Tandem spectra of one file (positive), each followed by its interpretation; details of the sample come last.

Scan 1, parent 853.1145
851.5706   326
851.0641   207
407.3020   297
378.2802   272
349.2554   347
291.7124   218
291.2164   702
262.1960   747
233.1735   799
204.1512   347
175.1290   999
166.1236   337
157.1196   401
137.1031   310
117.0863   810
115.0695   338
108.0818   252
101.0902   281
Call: By mass alone: 166.1236 C10H16NO+, 108.0818 C7H10N+. No formula scored well. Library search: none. Observed at 393 s.

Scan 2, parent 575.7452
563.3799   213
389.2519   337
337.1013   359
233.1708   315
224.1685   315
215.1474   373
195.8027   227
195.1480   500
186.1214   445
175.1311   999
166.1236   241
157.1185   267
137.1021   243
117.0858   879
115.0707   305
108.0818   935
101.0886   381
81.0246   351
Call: By mass alone: 166.1236 C10H16NO+, 108.0818 C7H10N+. No formula scored well. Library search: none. Observed at 401 s.

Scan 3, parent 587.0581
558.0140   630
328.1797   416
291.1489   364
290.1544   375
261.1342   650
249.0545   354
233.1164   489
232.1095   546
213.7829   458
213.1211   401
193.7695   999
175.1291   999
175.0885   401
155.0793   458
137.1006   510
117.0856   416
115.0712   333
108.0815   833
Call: By mass alone: 108.0815 C7H10N+. No formula scored well. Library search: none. Observed at 406 s.

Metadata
Species: Homo sapiens
MS platform: maXis
Sample: material: skin; clinical group: healthy
Study: DrugMetabolism
